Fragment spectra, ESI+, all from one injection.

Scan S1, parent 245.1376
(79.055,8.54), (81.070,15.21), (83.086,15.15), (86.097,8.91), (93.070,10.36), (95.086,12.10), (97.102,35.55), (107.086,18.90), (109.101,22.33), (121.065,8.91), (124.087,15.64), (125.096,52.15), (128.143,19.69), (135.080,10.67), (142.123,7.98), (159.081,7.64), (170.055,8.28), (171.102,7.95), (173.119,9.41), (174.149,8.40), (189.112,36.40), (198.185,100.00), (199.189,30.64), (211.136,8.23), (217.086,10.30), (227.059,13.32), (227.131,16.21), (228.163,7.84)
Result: Tentative composition C12H21O5+. Retention time: 2.8 min.
Assigned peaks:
- 79.055: C6H7+
- 81.070: C6H9+
- 83.086: C6H11+
- 93.070: C7H9+
- 95.086: C7H11+
- 97.102: C7H13+
- 107.086: C8H11+
- 109.101: C8H13+
- 121.065: C8H9O+
- 159.081: C11H11O+
- 171.102: C9H15O3+
- 189.112: C9H17O4+

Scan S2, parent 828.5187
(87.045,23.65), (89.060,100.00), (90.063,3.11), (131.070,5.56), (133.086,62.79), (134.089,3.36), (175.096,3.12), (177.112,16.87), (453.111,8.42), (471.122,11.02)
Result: [M+NH4]+ of C36H74O19; best candidate, uncertain: OCCOCCOCCOCCOCCOCCOCCOCCOCCOCCOCCOCCOCCOCCOCCOCCOCCOCCO. Likely class: Organooxygen compounds. Retention time: 2.8 min.
Assigned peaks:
- 87.045: C4H7O2+
- 89.060: C4H9O2+
- 131.070: C6H11O3+
- 133.086: C6H13O3+
- 177.112: C8H17O4+
Ranked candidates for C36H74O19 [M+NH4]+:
- OCCOCCOCCOCCOCCOCCOCCOCCOCCOCCOCCOCCOCCOCCOCCOCCOCCOCCO: 0.70
- other: 0.30

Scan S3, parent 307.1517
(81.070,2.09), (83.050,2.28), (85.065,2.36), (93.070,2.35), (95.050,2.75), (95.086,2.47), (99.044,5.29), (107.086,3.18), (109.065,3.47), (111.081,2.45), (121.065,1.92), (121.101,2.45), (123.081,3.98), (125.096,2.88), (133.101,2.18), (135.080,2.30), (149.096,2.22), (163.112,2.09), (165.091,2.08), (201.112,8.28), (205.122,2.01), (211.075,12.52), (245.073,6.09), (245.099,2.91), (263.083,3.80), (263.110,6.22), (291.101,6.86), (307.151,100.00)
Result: Fragments with one fitting formula: 133.101 C10H13+, 121.101 C9H13+, 109.065 C7H9O+, 107.086 C8H11+, 99.044 C5H7O2+, 95.086 C7H11+, 95.050 C6H7O+, 93.070 C7H9+, 85.065 C5H9O+, 83.050 C5H7O+, 81.070 C6H9+. Retention time: 2.8 min.

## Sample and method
Source given for the study: environmental samples
Acquired on: Q-Exactive
Preparation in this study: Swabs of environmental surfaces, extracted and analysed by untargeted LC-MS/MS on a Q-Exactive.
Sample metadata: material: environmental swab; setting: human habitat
Project: MS Human Habitat Group 2
